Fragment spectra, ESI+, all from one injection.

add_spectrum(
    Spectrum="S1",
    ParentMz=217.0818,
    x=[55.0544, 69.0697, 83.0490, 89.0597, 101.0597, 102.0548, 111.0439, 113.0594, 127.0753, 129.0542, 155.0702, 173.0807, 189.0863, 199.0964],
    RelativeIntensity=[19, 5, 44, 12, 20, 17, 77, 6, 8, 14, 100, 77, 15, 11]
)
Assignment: Ion C8H13N2O5+, likely [M+H]+ of C8H12N2O5; structure open. Class: Carboxylic acids and derivatives. Confidence 0.87. The spectrum may be mixed. Observed at 1294 s. Collision energy 40.
Fragment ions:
- m/z 55.0544 C4H7+
- m/z 69.0697 C5H9+
- m/z 83.0490 C5H7O+
- m/z 89.0597 C4H9O2+
- m/z 101.0597 C5H9O2+
- m/z 102.0548 C4H8NO2+
- m/z 111.0439 C6H7O2+
- m/z 113.0594 C6H9O2+
- m/z 127.0753 C7H11O2+ loss of CH2N2O3
- m/z 129.0542 C6H9O3+ loss of C2H4N2O2
- m/z 189.0863 C7H13N2O4+ loss of CO

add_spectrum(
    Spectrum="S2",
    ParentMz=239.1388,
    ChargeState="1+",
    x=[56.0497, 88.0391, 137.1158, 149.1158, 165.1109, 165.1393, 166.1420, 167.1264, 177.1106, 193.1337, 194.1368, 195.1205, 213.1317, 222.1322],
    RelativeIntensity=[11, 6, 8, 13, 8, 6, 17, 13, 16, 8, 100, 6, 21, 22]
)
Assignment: Tentative composition C12H19N2O3+. The call may need more than this one scan. Much of the strong signal is not assigned to this ion. Observed at 1295 s. Collision energy 40.

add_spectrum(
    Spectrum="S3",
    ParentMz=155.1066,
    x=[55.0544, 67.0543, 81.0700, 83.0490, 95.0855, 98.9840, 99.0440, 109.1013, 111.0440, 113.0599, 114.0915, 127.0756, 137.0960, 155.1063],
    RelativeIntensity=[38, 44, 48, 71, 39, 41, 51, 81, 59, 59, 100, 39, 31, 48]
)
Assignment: Ion C9H15O2+, likely [M+H]+ of C9H14O2; structure open. Confidence 0.89. Observed at 1295 s. Collision energy 40.
Fragment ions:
- m/z 55.0544 C4H7+
- m/z 67.0543 C5H7+ loss of C4H8O2
- m/z 81.0700 C6H9+ loss of C3H6O2
- m/z 83.0490 C5H7O+ loss of C4H8O
- m/z 95.0855 C7H11+ loss of C2H4O2
- m/z 99.0440 C5H7O2+ loss of C4H8
- m/z 109.1013 C8H13+ loss of CH2O2
- m/z 111.0440 C6H7O2+ loss of C3H8
- m/z 113.0599 C6H9O2+ loss of C3H6
- m/z 127.0756 C7H11O2+ loss of C2H4
- m/z 137.0960 C9H13O+ loss of H2O
- m/z 155.1063 precursor

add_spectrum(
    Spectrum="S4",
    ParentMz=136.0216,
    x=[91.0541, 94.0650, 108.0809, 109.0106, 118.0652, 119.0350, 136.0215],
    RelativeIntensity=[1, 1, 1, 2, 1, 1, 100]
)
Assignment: Composition C7H6NS+; not identified further. Observed at 1296 s. Collision energy 40.

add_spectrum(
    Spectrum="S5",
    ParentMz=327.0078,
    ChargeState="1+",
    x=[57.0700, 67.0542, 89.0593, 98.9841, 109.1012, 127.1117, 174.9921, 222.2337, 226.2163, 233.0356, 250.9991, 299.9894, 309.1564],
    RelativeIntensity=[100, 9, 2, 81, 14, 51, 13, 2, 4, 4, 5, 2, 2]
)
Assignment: Tentative composition C9H19Cl3O4P+. Confidence 0.62. The spectrum may be mixed. Observed at 1296 s. Collision energy 40.
Fragment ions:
- m/z 57.0700 C4H9+
- m/z 67.0542 C5H7+
- m/z 109.1012 C8H13+
- m/z 127.1117 C8H15O+

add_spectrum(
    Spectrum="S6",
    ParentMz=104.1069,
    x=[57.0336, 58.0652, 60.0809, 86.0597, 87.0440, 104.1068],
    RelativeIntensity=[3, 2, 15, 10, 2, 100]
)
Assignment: Tentatively Choline, C[N+](C)(C)CCO (C5H14NO, [M]+). Class: Organonitrogen compounds. Confidence 0.64. The spectrum may be mixed. Observed at 1297 s. Collision energy 40.
Structure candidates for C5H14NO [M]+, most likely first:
- Choline, C[N+](C)(C)CCO: 0.64
- none of these: 0.36
Fragment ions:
- m/z 57.0336 C3H5O+ loss of C2H9N
- m/z 58.0652 C3H8N+ loss of C2H6O
- m/z 60.0809 C3H10N+ loss of C2H4O
- m/z 104.1068 precursor

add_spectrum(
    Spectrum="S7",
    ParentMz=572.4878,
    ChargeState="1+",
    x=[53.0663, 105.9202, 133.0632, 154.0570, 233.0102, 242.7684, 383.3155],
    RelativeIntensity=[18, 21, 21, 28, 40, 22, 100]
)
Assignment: Tentative composition C33H66NO6+. Observed at 1297 s. Collision energy 40.

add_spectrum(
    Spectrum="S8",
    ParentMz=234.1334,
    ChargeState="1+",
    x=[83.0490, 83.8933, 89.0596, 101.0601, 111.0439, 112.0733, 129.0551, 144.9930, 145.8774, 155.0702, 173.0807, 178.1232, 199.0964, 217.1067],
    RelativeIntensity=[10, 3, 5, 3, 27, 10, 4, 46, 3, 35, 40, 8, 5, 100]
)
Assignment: Likely Lactone G (AA-DEG), O=C1CCCCC(=O)OCCOCCO1 or a close isomer (C10H16O5, [M+NH4]+). Confidence 0.81. Observed at 1297 s. Collision energy 40.
Structure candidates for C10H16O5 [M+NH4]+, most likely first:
- Lactone G (AA-DEG), O=C1CCCCC(=O)OCCOCCO1: 0.43
- none of these: 0.57
Fragment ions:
- m/z 83.0490 C5H7O+
- m/z 89.0596 C4H9O2+
- m/z 111.0439 C6H7O2+
- m/z 155.0702 C8H11O3+ loss of C2H9NO2
- m/z 173.0807 C8H13O4+ loss of C2H7NO
- m/z 199.0964 C10H15O4+ loss of H2O + NH3
- m/z 217.1067 C10H17O5+ loss of NH3

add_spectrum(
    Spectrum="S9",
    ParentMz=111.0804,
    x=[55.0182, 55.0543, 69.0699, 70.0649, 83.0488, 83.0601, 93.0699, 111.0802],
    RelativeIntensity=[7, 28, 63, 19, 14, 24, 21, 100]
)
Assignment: Precursor loses H2O to 93.0699, C2H2O to 69.0699. Small ions: 93.0699 C7H9+, 83.0601 C4H7N2+, 83.0488 C5H7O+, 70.0649 C4H8N+, 69.0699 C5H9+, 55.0543 C4H7+, 55.0182 C3H3O+. The spectrum may be mixed. Observed at 1298 s. Collision energy 40.

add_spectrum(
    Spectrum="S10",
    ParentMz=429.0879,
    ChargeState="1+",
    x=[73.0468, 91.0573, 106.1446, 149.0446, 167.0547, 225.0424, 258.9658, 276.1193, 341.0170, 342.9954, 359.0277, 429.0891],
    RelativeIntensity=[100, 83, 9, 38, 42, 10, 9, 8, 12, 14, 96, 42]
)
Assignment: Reads as siloxane background ion. Confidence 0.95. Observed at 1298 s. Collision energy 40.

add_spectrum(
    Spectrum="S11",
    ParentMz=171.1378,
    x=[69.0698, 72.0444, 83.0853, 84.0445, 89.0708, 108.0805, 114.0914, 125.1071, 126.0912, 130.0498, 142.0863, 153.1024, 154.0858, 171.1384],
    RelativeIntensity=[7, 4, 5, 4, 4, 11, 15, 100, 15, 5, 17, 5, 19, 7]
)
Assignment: Tentative composition C10H19O2+. The spectrum may be mixed. Observed at 1299 s. Collision energy 40.

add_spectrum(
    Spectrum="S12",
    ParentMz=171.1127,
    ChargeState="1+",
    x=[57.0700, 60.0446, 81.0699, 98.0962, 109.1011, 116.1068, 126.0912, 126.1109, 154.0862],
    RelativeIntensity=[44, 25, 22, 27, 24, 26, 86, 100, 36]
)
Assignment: Ion C8H15N2O2+, likely [M+H]+ of C8H14N2O2; structure open. Confidence 0.77. Observed at 1299 s. Collision energy 40.
Structure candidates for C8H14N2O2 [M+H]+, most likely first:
- Levetiracetam, CCC(C(N)=O)N1CCCC1=O: 0.24
- none of these: 0.76
Fragment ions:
- m/z 57.0700 C4H9+
- m/z 60.0446 C2H6NO+
- m/z 81.0699 C6H9+ loss of C2H6N2O2
- m/z 98.0962 C6H12N+ loss of C2H3NO2
- m/z 116.1068 C6H14NO+ loss of C2HNO
- m/z 126.0912 C7H12NO+ loss of CH3NO
- m/z 154.0862 C8H12NO2+ loss of NH3

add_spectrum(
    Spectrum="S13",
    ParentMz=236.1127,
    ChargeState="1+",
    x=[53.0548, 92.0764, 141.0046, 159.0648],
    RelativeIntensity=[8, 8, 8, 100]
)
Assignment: Tentatively triacetin, CC(=O)OCC(COC(C)=O)OC(C)=O or a related isomer (C9H14O6, [M+NH4]+). Confidence 0.62. Observed at 1299 s. Collision energy 40.
Structure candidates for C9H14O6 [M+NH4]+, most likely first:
- triacetin, CC(=O)OCC(COC(C)=O)OC(C)=O: 0.41
- dimethyl 3-acetyloxypentanedioate, COC(=O)CC(CC(=O)OC)OC(C)=O: 0.03
- none of these: 0.56
Fragment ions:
- m/z 159.0648 C7H11O4+ loss of C2H7NO2

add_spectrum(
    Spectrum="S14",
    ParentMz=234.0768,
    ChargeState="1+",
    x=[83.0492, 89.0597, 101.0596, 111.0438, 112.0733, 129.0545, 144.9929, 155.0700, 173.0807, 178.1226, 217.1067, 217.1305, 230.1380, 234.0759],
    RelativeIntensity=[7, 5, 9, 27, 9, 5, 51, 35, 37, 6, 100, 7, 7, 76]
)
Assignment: Tentative composition C7H17NNaO4S+. The spectrum may be mixed. Observed at 1299 s. Collision energy 40.

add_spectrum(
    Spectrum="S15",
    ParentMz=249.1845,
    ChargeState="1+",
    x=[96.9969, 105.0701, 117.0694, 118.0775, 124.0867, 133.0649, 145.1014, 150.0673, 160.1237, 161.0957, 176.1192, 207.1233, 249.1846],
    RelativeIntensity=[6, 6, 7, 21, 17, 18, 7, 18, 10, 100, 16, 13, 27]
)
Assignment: Ion C16H25O2+, likely [M+H]+ of C16H24O2; structure open. Confidence 0.86. Observed at 1300 s. Collision energy 40.
Fragment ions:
- m/z 105.0701 C8H9+
- m/z 117.0694 C9H9+
- m/z 118.0775 C9H10+•
- m/z 133.0649 C9H9O+
- m/z 145.1014 C11H13+
- m/z 150.0673 C9H10O2+•
- m/z 161.0957 C11H13O+ loss of C5H12O
- m/z 176.1192 C12H16O+•
- m/z 249.1846 precursor

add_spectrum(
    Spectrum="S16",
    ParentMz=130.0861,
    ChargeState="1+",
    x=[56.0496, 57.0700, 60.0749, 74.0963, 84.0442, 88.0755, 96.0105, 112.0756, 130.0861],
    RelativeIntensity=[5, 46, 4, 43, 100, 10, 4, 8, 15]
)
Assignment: Ion C6H12NO2+, likely [M+H]+ of C6H11NO2; structure open. Confidence 0.86. The spectrum may be mixed. Observed at 1301 s. Collision energy 40.
Fragment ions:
- m/z 56.0496 C3H6N+ loss of C3H6O2
- m/z 57.0700 C4H9+ loss of C2H3NO2
- m/z 74.0963 C4H12N+ loss of C2O2
- m/z 84.0442 C4H6NO+ loss of C2H6O
- m/z 88.0755 C4H10NO+ loss of C2H2O
- m/z 112.0756 C6H10NO+ loss of H2O
- m/z 130.0861 precursor

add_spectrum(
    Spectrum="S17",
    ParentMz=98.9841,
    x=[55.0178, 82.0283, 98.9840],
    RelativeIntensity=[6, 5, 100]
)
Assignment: Tentative composition C2H4KO2+. May be an in-source fragment. The spectrum may be mixed. Observed at 1301 s. Collision energy 40.

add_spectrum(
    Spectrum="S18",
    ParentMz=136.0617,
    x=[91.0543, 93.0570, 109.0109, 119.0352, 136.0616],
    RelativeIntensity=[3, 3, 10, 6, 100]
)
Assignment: Composition C5H6N5+; not identified further. The spectrum may be mixed. Observed at 1302 s. Collision energy 40.

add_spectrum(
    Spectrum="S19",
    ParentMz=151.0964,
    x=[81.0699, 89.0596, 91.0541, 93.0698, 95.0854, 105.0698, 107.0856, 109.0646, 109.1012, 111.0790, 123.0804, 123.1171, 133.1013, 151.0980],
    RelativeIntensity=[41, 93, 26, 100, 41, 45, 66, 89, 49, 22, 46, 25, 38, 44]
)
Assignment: Ion C6H15O4+, likely [M+H]+ of C6H14O4; structure open. Much of the strong signal is not assigned to this ion. The spectrum may be mixed. Observed at 1302 s. Collision energy 40.

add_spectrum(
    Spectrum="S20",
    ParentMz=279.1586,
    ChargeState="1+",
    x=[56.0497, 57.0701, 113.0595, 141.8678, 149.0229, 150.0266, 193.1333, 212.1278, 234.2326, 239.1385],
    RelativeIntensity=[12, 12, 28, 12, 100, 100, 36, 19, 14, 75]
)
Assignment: Tentatively Dibutyl phthalate, CCCCOC(=O)c1ccccc1C(=O)OCCCC or a related isomer (C16H22O4, [M+H]+). Much of the strong signal is not assigned to this ion. Observed at 1302 s. Collision energy 40.

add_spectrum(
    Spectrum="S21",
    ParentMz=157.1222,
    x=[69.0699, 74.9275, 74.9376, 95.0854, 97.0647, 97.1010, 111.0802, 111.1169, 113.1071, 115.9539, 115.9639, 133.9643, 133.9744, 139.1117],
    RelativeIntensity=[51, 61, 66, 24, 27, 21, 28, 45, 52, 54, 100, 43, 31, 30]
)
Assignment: Precursor loses CH2O2 to 111.1169. Small ions: 139.1117 C9H15O+, 113.1071 C6H13N2+, 111.1169 C8H15+, 111.0802 C7H11O+, 97.1010 C7H13+, 97.0647 C6H9O+, 95.0854 C7H11+, 69.0699 C5H9+. The spectrum may be mixed. Observed at 1302 s. Collision energy 40.

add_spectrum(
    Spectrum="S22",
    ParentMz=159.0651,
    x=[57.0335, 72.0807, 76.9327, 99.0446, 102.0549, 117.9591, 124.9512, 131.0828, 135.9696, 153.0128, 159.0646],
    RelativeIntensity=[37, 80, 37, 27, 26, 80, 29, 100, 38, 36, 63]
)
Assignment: Tentative composition C7H11O4+. May be an in-source fragment. Much of the strong signal is not assigned to this ion. The spectrum may be mixed. Observed at 1303 s. Collision energy 40.

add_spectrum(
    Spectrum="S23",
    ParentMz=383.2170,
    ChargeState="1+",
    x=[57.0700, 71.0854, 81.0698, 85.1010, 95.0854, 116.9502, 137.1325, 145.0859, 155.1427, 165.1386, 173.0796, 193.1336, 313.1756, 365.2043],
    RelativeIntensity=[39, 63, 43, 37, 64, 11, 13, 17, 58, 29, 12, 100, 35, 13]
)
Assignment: Candidate ion formulas, none certain: C19H31N2O6+ (84% of fragment height). Top candidate: [M+H]+ of C19H30N2O6. Assuming C19H31N2O6+: fragments: 313.1756 C15H25N2O5+, 193.1336 C11H17N2O+, 165.1386 C10H17N2+, 155.1427 C10H19O+, 145.0859 C7H13O3+, 137.1325 C10H17+, 95.0854 C7H11+, 85.1010 C6H13+, 81.0698 C6H9+, 71.0854 C5H11+, 57.0700 C4H9+. The spectrum may be mixed. Observed at 1303 s. Collision energy 40.

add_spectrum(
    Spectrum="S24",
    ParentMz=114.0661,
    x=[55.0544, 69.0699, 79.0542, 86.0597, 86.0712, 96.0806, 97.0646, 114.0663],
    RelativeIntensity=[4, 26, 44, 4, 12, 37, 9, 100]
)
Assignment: Tentative composition C4H8N3O+. The call may need more than this one scan. The spectrum may be mixed. Observed at 1304 s. Collision energy 40.

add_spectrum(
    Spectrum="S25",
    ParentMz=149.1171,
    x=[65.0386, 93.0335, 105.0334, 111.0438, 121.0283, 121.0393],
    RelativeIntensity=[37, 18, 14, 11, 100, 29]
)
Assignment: Tentative composition C7H17O3+. The spectrum may be mixed. Observed at 1304 s. Collision energy 40.

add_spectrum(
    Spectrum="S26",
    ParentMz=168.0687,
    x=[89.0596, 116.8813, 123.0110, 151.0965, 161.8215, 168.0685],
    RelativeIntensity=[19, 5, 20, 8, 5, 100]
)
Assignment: Precursor loses C2H7N to 123.0110. Small ions: 89.0596 C4H9O2+. The spectrum may be mixed. Observed at 1304 s. Collision energy 40.

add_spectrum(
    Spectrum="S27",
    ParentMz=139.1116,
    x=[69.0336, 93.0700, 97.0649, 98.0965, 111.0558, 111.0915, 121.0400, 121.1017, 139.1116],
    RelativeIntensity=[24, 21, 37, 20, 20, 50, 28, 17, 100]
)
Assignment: Composition C9H15O+; not identified further. The spectrum may be mixed. Observed at 1304 s. Collision energy 40.

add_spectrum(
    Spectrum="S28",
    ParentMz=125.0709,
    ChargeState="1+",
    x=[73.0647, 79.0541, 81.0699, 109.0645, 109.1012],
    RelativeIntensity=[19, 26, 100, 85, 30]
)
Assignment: Ion C6H9N2O+, likely [M+H]+ of C6H8N2O; structure open. Observed at 1304 s. Collision energy 40.

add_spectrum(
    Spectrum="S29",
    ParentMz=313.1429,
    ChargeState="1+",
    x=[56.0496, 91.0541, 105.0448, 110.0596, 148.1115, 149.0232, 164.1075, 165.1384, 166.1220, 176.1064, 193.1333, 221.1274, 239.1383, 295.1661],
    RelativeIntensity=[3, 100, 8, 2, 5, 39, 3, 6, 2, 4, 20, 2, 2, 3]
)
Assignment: Small ions: 165.1384 C10H17N2+, 105.0448 C6H5N2+, 91.0541 C7H7+. Observed at 1305 s. Collision energy 40.

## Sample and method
MS platform: Thermo Q Exactive HF-X Orbitrap
Study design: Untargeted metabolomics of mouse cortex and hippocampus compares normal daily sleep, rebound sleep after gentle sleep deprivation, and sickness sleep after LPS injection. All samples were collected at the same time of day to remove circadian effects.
Run type: pooled QC
Method: data-dependent MS/MS, positive mode
Sample metadata: chromatography: HILIC; SeQuant ZIC- pHILIC (150 x 2.1mm,5um); material: Brain
Title: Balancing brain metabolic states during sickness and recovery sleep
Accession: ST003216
